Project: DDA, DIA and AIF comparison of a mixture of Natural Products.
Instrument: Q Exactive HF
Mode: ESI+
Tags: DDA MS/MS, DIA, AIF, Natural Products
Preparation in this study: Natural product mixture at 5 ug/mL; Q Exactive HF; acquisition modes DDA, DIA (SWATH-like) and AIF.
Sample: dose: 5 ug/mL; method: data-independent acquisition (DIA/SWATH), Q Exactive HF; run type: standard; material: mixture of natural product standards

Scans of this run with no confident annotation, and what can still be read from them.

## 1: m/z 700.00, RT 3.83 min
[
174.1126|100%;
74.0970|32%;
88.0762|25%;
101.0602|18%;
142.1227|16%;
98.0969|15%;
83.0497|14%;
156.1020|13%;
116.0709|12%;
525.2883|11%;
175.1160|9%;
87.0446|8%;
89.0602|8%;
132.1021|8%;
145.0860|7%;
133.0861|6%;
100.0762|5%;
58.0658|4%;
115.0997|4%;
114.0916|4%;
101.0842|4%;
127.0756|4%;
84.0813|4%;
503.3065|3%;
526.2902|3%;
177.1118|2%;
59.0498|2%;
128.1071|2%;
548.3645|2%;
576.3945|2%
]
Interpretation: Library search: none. No confident formula. Fragments with one fitting formula: 174.1126 C8H16NO3+, 156.1020 C8H14NO2+, 145.0860 C7H13O3+, 142.1227 C8H16NO+, 133.0861 C6H13O3+, 132.1021 C6H14NO2+, 116.0709 C5H10NO2+, 101.0602 C5H9O2+, 98.0969 C6H12N+, 89.0602 C4H9O2+, 88.0762 C4H10NO+, 87.0446 C4H7O2+, 83.0497 C5H7O+, 74.0970 C4H12N+.

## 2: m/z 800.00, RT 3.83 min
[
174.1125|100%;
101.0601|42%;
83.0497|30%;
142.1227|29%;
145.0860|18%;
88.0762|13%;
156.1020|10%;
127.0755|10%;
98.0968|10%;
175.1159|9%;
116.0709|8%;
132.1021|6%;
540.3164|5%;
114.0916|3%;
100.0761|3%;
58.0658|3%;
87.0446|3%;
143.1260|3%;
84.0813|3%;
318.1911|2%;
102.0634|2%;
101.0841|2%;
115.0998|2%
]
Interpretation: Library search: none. No confident formula. Fragments with one fitting formula: 174.1125 C8H16NO3+, 156.1020 C8H14NO2+, 145.0860 C7H13O3+, 142.1227 C8H16NO+, 132.1021 C6H14NO2+, 127.0755 C7H11O2+, 116.0709 C5H10NO2+, 101.0601 C5H9O2+, 98.0968 C6H12N+, 88.0762 C4H10NO+, 83.0497 C5H7O+.

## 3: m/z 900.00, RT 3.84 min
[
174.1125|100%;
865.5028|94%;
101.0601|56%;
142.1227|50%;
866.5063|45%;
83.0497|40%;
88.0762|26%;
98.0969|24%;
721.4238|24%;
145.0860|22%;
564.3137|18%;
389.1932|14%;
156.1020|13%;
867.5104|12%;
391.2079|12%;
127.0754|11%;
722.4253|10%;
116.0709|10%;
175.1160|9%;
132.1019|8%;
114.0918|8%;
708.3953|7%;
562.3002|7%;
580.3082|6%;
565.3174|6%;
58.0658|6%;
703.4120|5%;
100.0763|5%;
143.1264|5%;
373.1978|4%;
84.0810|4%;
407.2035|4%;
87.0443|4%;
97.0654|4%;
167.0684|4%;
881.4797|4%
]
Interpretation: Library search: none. No confident formula. Fragments with one fitting formula: 174.1125 C8H16NO3+, 156.1020 C8H14NO2+, 145.0860 C7H13O3+, 142.1227 C8H16NO+, 132.1019 C6H14NO2+, 127.0754 C7H11O2+, 116.0709 C5H10NO2+, 114.0918 C6H12NO+, 101.0601 C5H9O2+, 100.0763 C5H10NO+, 98.0969 C6H12N+, 88.0762 C4H10NO+, 83.0497 C5H7O+.

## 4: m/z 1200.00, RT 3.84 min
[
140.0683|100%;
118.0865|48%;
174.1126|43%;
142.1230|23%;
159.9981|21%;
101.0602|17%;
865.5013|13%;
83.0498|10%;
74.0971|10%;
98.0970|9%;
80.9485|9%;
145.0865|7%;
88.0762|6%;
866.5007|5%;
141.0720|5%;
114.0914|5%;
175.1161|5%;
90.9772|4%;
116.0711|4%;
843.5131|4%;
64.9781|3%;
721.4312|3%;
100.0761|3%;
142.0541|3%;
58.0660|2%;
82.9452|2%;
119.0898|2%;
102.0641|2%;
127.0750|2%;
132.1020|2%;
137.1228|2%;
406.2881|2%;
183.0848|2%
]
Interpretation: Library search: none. No confident formula. Fragments with one fitting formula: 174.1126 C8H16NO3+, 145.0865 C7H13O3+, 142.1230 C8H16NO+, 118.0865 C5H12NO2+, 101.0602 C5H9O2+, 98.0970 C6H12N+, 88.0762 C4H10NO+, 83.0498 C5H7O+, 74.0971 C4H12N+.

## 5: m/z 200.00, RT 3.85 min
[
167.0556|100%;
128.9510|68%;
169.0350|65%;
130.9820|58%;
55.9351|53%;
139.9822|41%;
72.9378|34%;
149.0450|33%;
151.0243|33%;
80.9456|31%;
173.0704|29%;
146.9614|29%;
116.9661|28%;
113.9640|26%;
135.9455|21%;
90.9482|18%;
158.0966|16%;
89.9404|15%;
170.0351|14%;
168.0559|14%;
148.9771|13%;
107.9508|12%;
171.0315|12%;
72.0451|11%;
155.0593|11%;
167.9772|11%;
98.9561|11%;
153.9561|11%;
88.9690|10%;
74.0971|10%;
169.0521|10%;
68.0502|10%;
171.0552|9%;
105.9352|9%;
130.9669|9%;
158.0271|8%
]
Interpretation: Reads as inorganic or metal-containing ion.

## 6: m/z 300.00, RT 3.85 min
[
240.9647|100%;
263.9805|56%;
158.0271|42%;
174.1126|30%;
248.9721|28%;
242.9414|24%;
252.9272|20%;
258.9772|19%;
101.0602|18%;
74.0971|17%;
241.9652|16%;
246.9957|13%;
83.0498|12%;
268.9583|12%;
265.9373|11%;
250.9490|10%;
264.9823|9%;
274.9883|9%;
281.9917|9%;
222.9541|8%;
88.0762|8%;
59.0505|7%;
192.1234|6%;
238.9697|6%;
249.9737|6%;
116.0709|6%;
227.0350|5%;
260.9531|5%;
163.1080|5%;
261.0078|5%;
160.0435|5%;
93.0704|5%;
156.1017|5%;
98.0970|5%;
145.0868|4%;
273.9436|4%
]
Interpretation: Reads as metal adduct ion.

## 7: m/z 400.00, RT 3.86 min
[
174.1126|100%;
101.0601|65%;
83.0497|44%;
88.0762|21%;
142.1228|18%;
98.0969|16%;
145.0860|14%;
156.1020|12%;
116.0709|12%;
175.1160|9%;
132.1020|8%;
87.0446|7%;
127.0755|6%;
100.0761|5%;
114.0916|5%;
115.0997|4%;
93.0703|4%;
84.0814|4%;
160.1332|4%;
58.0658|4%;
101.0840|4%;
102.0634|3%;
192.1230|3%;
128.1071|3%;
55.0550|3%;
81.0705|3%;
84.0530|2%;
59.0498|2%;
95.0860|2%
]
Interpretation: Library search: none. No confident formula. Fragments with one fitting formula: 174.1126 C8H16NO3+, 156.1020 C8H14NO2+, 145.0860 C7H13O3+, 142.1228 C8H16NO+, 132.1020 C6H14NO2+, 127.0755 C7H11O2+, 116.0709 C5H10NO2+, 101.0601 C5H9O2+, 98.0969 C6H12N+, 88.0762 C4H10NO+, 87.0446 C4H7O2+, 83.0497 C5H7O+.

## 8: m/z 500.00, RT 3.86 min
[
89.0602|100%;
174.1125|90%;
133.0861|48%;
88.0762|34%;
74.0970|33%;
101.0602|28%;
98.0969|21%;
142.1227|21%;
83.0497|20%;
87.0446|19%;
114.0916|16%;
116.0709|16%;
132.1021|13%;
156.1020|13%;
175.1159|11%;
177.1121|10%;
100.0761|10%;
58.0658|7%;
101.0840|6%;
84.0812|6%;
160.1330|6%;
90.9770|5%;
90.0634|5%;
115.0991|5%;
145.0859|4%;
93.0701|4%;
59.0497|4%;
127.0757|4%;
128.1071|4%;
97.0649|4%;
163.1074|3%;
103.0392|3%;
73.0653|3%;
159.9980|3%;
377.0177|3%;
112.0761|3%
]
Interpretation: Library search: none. No confident formula. Fragments with one fitting formula: 174.1125 C8H16NO3+, 156.1020 C8H14NO2+, 142.1227 C8H16NO+, 133.0861 C6H13O3+, 132.1021 C6H14NO2+, 116.0709 C5H10NO2+, 114.0916 C6H12NO+, 101.0602 C5H9O2+, 100.0761 C5H10NO+, 98.0969 C6H12N+, 89.0602 C4H9O2+, 88.0762 C4H10NO+, 87.0446 C4H7O2+, 84.0812 C5H10N+, 83.0497 C5H7O+, 74.0970 C4H12N+.
